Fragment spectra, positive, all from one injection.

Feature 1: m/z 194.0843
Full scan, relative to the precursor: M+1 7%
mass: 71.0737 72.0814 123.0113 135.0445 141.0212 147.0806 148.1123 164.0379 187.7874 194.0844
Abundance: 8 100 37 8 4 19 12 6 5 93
assignment: - [C4H10N+] [C3H7O3S+ loss of C4H9N] - - - - [C5H10NO3S+ loss of C2H6] - [precursor]
-> Best ion formula, uncertain: C7H16NO3S+. Estimated probability 0.77. It comes off at 9.2 min. Collision energy 35.

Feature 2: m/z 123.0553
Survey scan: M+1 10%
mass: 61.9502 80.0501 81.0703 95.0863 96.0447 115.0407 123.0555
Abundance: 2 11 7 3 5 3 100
assignment: - [C5H6N+ loss of HNCO] - - [C5H6NO+ loss of HCN] - [precursor]
-> Tentatively Nicotinamide, NC(=O)c1cccnc1 or a related isomer (C6H6N2O, [M+H]+). Likely class: Pyridines and derivatives. Estimated probability 0.63. It comes off at 9.3 min. Collision energy 35.
Chance of each structure for C6H6N2O [M+H]+: Nicotinamide, NC(=O)c1cccnc1 33% | Isonicotinamide, NC(=O)c1ccncc1 18% | other 49%

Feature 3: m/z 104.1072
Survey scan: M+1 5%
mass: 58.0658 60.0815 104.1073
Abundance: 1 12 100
assignment: [C3H8N+ loss of C2H6O] [C3H10N+ loss of C2H4O] [precursor]
-> Best ion formula, uncertain: C5H14NO+. Estimated probability 0.70. It comes off at 9.4 min. Collision energy 35.

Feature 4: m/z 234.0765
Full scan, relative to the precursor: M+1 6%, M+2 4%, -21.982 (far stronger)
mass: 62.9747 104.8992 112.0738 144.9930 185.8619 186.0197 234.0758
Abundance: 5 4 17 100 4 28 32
assignment: - - [C4H11NNaO+] [C3H6NaO3S+ loss of C4H11NO] - - [precursor]
-> [M+Na]+ of C7H17NO4S; best candidate, uncertain: C[N+](C)(CCO)CCCS(=O)(=O)[O-]. Likely class: Organic sulfonic acids and derivatives. Estimated probability 0.52. It comes off at 9.4 min. Collision energy 35.
Chance of each structure for C7H17NO4S [M+Na]+: C[N+](C)(CCO)CCCS(=O)(=O)[O-] 52% | other 48%

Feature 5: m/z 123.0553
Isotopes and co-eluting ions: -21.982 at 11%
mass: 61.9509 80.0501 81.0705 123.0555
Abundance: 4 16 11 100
assignment: - [C5H6N+ loss of HNCO] - [precursor]
-> Likely formula C6H6N2O ([M+H]+, ion C6H7N2O+). Estimated probability 0.77. It comes off at 9.7 min. Collision energy 35.
Chance of each structure for C6H6N2O [M+H]+: Nicotinamide, NC(=O)c1cccnc1 38% | Isonicotinamide, NC(=O)c1ccncc1 18% | 4H-pyrrolo[1,2-e][1,2,5]oxadiazine, C1=NOc2cccn2C1 15% | other 29%

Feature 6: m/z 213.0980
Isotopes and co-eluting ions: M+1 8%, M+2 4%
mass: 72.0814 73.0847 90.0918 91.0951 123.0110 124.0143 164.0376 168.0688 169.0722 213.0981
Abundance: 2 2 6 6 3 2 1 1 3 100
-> The ion is C7H18NO4S+. Likely class: Organic sulfonic acids and derivatives. The selected precursor is its M+1 isotope peak. Estimated probability 0.98. It comes off at 9.9 min. Collision energy 35.

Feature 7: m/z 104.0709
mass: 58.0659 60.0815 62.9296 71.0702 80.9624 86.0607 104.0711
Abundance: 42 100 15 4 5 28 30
assignment: [C3H8N+ loss of CH2O2] [C3H10N+ loss of CO2] - - - [C4H8NO+ loss of H2O] [precursor]
-> Likely 3-aminoisobutanoic acid, CC(CN)C(=O)O or a close isomer (C4H9NO2, [M+H]+). Likely class: Carboxylic acids and derivatives. Estimated probability 0.81. The spectrum may be mixed. It comes off at 10.0 min. Collision energy 35.
Chance of each structure for C4H9NO2 [M+H]+: 3-aminoisobutanoic acid, CC(CN)C(=O)O 45% | other 55%

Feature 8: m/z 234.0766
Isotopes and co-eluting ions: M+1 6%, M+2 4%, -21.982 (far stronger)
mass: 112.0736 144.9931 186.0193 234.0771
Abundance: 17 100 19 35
assignment: [C4H11NNaO+] [C3H6NaO3S+ loss of C4H11NO] - [precursor]
-> [M+Na]+ of C7H17NO4S; best candidate, uncertain: C[N+](C)(CCO)CCCS(=O)(=O)[O-]. Likely class: Organic sulfonic acids and derivatives. Estimated probability 0.53. It comes off at 10.0 min. Collision energy 35.
Chance of each structure for C7H17NO4S [M+Na]+: C[N+](C)(CCO)CCCS(=O)(=O)[O-] 53% | other 47%

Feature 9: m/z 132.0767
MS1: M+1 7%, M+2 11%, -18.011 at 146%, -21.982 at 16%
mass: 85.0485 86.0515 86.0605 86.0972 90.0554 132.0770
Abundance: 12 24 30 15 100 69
assignment: - - - - [C3H8NO2+ loss of CH2N2] [precursor]
-> Likely formula C4H9N3O2 ([M+H]+, ion C4H10N3O2+). Likely class: Carboxylic acids and derivatives. Estimated probability 0.83. It comes off at 10.0 min. Collision energy 35.
Chance of each structure for C4H9N3O2 [M+H]+: Creatine, CN(CC(=O)O)C(=N)N 44% | other 56%

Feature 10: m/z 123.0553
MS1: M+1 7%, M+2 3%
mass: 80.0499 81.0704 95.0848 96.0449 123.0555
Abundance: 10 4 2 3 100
assignment: [C5H6N+ loss of HNCO] - - [C5H6NO+ loss of HCN] [precursor]
-> Tentatively Nicotinamide, NC(=O)c1cccnc1 or a related isomer (C6H6N2O, [M+H]+). Likely class: Pyridines and derivatives. Estimated probability 0.64. It comes off at 10.1 min. Collision energy 35.
Chance of each structure for C6H6N2O [M+H]+: Nicotinamide, NC(=O)c1cccnc1 34% | Isonicotinamide, NC(=O)c1ccncc1 18% | other 48%

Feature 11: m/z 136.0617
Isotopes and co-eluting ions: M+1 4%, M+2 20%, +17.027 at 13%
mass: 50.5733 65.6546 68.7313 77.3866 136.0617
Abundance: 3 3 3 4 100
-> The ion is C5H6N5+. A better scan would help confirm this. It comes off at 10.1 min. Collision energy 35.

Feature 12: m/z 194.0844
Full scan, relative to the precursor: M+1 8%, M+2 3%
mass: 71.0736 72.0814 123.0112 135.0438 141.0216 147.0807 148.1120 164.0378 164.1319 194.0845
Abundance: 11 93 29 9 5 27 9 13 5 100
assignment: - [C4H10N+] [C3H7O3S+ loss of C4H9N] - - - - [C5H10NO3S+ loss of C2H6] - [precursor]
-> Best ion formula, uncertain: C7H16NO3S+. Estimated probability 0.77. It comes off at 10.1 min. Collision energy 35.

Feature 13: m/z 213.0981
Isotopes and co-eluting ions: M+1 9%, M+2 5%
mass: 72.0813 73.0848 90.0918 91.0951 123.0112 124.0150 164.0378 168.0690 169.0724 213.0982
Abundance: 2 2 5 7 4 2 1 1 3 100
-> The ion is C7H18NO4S+. The selected precursor is its M+1 isotope peak. It comes off at 10.2 min. Collision energy 35.

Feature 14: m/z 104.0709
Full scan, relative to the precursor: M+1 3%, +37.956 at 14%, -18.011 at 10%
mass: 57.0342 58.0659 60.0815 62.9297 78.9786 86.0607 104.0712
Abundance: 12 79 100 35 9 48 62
assignment: [C3H5O+ loss of CH5NO] [C3H8N+ loss of CH2O2] [C3H10N+ loss of CO2] - - [C4H8NO+ loss of H2O] [precursor]
-> Likely 3-aminoisobutanoic acid, CC(CN)C(=O)O or a close isomer (C4H9NO2, [M+H]+). Likely class: Carboxylic acids and derivatives. Estimated probability 0.81. It comes off at 10.4 min. Collision energy 35.
Chance of each structure for C4H9NO2 [M+H]+: 3-aminoisobutanoic acid, CC(CN)C(=O)O 45% | other 55%

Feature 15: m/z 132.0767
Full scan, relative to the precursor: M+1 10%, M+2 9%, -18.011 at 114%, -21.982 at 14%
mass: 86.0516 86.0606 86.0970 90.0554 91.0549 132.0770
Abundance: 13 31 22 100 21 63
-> Low-mass fragments fit 90.0554 C3H8NO2+, 86.0606 C4H8NO+. Tentative formulas, best first: C4H10N3O2+, score 0.23. It comes off at 10.4 min. Collision energy 35.

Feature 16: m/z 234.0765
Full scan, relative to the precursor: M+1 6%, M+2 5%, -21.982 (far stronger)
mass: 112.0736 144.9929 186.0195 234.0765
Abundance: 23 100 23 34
assignment: [C4H11NNaO+] [C3H6NaO3S+ loss of C4H11NO] - [precursor]
-> [M+Na]+ of C7H17NO4S; best candidate, uncertain: C[N+](C)(CCO)CCCS(=O)(=O)[O-]. Likely class: Organic sulfonic acids and derivatives. Estimated probability 0.52. It comes off at 10.4 min. Collision energy 35.
Chance of each structure for C7H17NO4S [M+Na]+: C[N+](C)(CCO)CCCS(=O)(=O)[O-] 52% | other 48%

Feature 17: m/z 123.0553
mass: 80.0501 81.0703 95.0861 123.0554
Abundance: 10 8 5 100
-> Best ion formula, uncertain: C6H7N2O+. It comes off at 10.5 min. Collision energy 35.

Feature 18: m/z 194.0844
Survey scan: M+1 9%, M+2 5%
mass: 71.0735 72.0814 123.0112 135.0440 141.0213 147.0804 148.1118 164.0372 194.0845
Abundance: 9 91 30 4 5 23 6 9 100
assignment: - [C4H10N+] [C3H7O3S+ loss of C4H9N] - - - - [C5H10NO3S+ loss of C2H6] [precursor]
-> Best ion formula, uncertain: C7H16NO3S+. Estimated probability 0.77. It comes off at 10.5 min. Collision energy 35.

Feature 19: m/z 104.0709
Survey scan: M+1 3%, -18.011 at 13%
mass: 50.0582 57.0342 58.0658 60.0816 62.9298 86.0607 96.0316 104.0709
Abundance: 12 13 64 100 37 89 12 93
assignment: - [C3H5O+ loss of CH5NO] [C3H8N+ loss of CH2O2] [C3H10N+ loss of CO2] - [C4H8NO+ loss of H2O] - [precursor]
-> Likely 3-aminoisobutanoic acid, CC(CN)C(=O)O or a close isomer (C4H9NO2, [M+H]+). Likely class: Carboxylic acids and derivatives. Estimated probability 0.82. It comes off at 10.7 min. Collision energy 35.
Chance of each structure for C4H9NO2 [M+H]+: 3-aminoisobutanoic acid, CC(CN)C(=O)O 46% | other 54%

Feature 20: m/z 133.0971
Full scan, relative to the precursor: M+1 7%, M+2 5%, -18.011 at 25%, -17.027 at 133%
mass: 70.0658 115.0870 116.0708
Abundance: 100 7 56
assignment: [C4H8N+ loss of CH5NO2] [C5H11N2O+ loss of H2O] [C5H10NO2+ loss of NH3]
-> Likely Ornithine, NCCCC(N)C(=O)O (C5H12N2O2, [M+H]+). Likely class: Carboxylic acids and derivatives. Estimated probability 0.83. It comes off at 10.7 min. Collision energy 35.
Chance of each structure for C5H12N2O2 [M+H]+: Ornithine, NCCCC(N)C(=O)O 83% | other 17%

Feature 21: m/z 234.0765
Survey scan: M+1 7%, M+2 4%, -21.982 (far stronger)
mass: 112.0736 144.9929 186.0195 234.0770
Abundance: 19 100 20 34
assignment: [C4H11NNaO+] [C3H6NaO3S+ loss of C4H11NO] - [precursor]
-> [M+Na]+ of C7H17NO4S; best candidate, uncertain: C[N+](C)(CCO)CCCS(=O)(=O)[O-]. Likely class: Organic sulfonic acids and derivatives. Estimated probability 0.52. It comes off at 10.8 min. Collision energy 35.
Chance of each structure for C7H17NO4S [M+Na]+: C[N+](C)(CCO)CCCS(=O)(=O)[O-] 52% | other 48%

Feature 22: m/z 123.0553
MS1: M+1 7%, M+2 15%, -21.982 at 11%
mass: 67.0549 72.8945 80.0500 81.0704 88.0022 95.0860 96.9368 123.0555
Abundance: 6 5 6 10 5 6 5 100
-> The ion is C6H7N2O+. It comes off at 10.9 min. Collision energy 35.

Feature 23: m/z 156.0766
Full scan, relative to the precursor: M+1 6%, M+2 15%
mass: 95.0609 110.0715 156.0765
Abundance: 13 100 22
assignment: [C5H7N2+ loss of CH3NO2] [C5H8N3+ histidine immonium] [precursor]
-> Likely histidine, NC(Cc1c[nH]cn1)C(=O)O (C6H9N3O2, [M+H]+). Likely class: Carboxylic acids and derivatives. Estimated probability 0.89. It comes off at 11.1 min. Collision energy 35.
Chance of each structure for C6H9N3O2 [M+H]+: histidine, NC(Cc1c[nH]cn1)C(=O)O 89% | other 11%

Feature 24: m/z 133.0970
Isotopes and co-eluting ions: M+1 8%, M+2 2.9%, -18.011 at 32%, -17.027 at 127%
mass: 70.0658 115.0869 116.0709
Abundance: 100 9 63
assignment: [C4H8N+ loss of CH5NO2] [C5H11N2O+ loss of H2O] [C5H10NO2+ loss of NH3]
-> Likely Ornithine, NCCCC(N)C(=O)O (C5H12N2O2, [M+H]+). Likely class: Carboxylic acids and derivatives. Estimated probability 0.83. It comes off at 11.1 min. Collision energy 35.
Chance of each structure for C5H12N2O2 [M+H]+: Ornithine, NCCCC(N)C(=O)O 83% | other 17%

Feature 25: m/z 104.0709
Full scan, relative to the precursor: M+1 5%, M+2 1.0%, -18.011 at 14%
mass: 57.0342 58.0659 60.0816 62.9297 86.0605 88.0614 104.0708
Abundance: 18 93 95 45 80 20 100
assignment: [C3H5O+ loss of CH5NO] [C3H8N+ loss of CH2O2] [C3H10N+ loss of CO2] - [C4H8NO+ loss of H2O] - [precursor]
-> Likely 3-aminoisobutanoic acid, CC(CN)C(=O)O or a close isomer (C4H9NO2, [M+H]+). Likely class: Carboxylic acids and derivatives. Estimated probability 0.81. It comes off at 11.2 min. Collision energy 35.
Chance of each structure for C4H9NO2 [M+H]+: 3-aminoisobutanoic acid, CC(CN)C(=O)O 46% | other 54%

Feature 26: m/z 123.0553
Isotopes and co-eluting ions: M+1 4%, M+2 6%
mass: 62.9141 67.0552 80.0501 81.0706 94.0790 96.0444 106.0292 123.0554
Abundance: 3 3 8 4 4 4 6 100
assignment: - [C5H7+ loss of CN2O] [C5H6N+ loss of HNCO] - - [C5H6NO+ loss of HCN] [C6H4NO+ loss of NH3] [precursor]
-> Tentatively Nicotinamide, NC(=O)c1cccnc1 or a related isomer (C6H6N2O, [M+H]+). Likely class: Pyridines and derivatives. Estimated probability 0.60. It comes off at 11.2 min. Collision energy 35.
Chance of each structure for C6H6N2O [M+H]+: Nicotinamide, NC(=O)c1cccnc1 32% | Isonicotinamide, NC(=O)c1ccncc1 18% | other 50%

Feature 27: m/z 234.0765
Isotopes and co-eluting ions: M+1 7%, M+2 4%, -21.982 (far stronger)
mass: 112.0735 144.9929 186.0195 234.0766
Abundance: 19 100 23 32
assignment: [C4H11NNaO+] [C3H6NaO3S+ loss of C4H11NO] - [precursor]
-> [M+Na]+ of C7H17NO4S; best candidate, uncertain: C[N+](C)(CCO)CCCS(=O)(=O)[O-]. Likely class: Organic sulfonic acids and derivatives. Estimated probability 0.52. It comes off at 11.3 min. Collision energy 35.
Chance of each structure for C7H17NO4S [M+Na]+: C[N+](C)(CCO)CCCS(=O)(=O)[O-] 52% | other 48%

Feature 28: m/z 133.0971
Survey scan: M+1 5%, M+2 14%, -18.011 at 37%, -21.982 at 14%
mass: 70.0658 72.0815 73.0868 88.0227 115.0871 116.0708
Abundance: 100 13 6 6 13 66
assignment: [C4H8N+ loss of CH5NO2] [C4H10N+ loss of CH3NO2] - - [C5H11N2O+ loss of H2O] [C5H10NO2+ loss of NH3]
-> Likely Ornithine, NCCCC(N)C(=O)O (C5H12N2O2, [M+H]+). Likely class: Carboxylic acids and derivatives. Estimated probability 0.82. It comes off at 11.5 min. Collision energy 35.
Chance of each structure for C5H12N2O2 [M+H]+: Ornithine, NCCCC(N)C(=O)O 82% | other 18%

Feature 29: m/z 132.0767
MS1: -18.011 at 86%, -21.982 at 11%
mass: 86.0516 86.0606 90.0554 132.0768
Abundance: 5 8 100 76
assignment: - - [C3H8NO2+ loss of CH2N2] [precursor]
-> Likely Creatine, CN(CC(=O)O)C(=N)N (C4H9N3O2, [M+H]+). Likely class: Carboxylic acids and derivatives. Estimated probability 0.87. It comes off at 11.6 min. Collision energy 35.
Chance of each structure for C4H9N3O2 [M+H]+: Creatine, CN(CC(=O)O)C(=N)N 87% | other 13%

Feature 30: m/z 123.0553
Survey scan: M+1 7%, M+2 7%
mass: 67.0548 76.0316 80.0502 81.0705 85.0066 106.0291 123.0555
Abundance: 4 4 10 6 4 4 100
assignment: [C5H7+ loss of CN2O] - [C5H6N+ loss of HNCO] - - [C6H4NO+ loss of NH3] [precursor]
-> Tentatively Nicotinamide, NC(=O)c1cccnc1 or a related isomer (C6H6N2O, [M+H]+). Estimated probability 0.64. It comes off at 11.6 min. Collision energy 35.
Chance of each structure for C6H6N2O [M+H]+: Nicotinamide, NC(=O)c1cccnc1 36% | Isonicotinamide, NC(=O)c1ccncc1 10% | other 54%

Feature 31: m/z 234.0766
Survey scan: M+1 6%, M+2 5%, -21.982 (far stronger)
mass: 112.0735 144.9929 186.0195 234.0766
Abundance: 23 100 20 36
assignment: [C4H11NNaO+] [C3H6NaO3S+ loss of C4H11NO] - [precursor]
-> [M+Na]+ of C7H17NO4S; best candidate, uncertain: C[N+](C)(CCO)CCCS(=O)(=O)[O-]. Likely class: Organic sulfonic acids and derivatives. Estimated probability 0.52. It comes off at 11.7 min. Collision energy 35.
Chance of each structure for C7H17NO4S [M+Na]+: C[N+](C)(CCO)CCCS(=O)(=O)[O-] 52% | other 48%

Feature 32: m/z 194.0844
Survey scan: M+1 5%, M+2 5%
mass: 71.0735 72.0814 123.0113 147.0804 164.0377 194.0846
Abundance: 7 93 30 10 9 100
assignment: - [C4H10N+] [C3H7O3S+ loss of C4H9N] - [C5H10NO3S+ loss of C2H6] [precursor]
-> Best ion formula, uncertain: C7H16NO3S+. Estimated probability 0.77. It comes off at 11.9 min. Collision energy 35.

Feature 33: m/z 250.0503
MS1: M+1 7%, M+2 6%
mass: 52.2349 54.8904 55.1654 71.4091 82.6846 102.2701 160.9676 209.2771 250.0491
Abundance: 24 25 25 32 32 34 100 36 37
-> The ion is C7H17KNO4S+. This ion alone may not settle the call. Some main peaks are unassigned, so the spectrum may be mixed. It comes off at 12.0 min. Collision energy 35.

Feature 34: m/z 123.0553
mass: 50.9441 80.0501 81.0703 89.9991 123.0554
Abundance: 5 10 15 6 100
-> Best ion formula, uncertain: C6H7N2O+. It comes off at 12.0 min. Collision energy 35.

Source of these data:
Organism: Mus musculus
Acquired on: Thermo Q Exactive Orbitrap
Preparation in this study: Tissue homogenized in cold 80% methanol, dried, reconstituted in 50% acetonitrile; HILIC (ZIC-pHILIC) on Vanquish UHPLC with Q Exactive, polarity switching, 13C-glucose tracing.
Sample metadata: genotype: wild type; material: placenta; method: HILIC, polarity switching, 13C-glucose tracing; chromatography: HILIC; SeQuant ZIC-HILIC (150 x 2.1mm,5um)
Data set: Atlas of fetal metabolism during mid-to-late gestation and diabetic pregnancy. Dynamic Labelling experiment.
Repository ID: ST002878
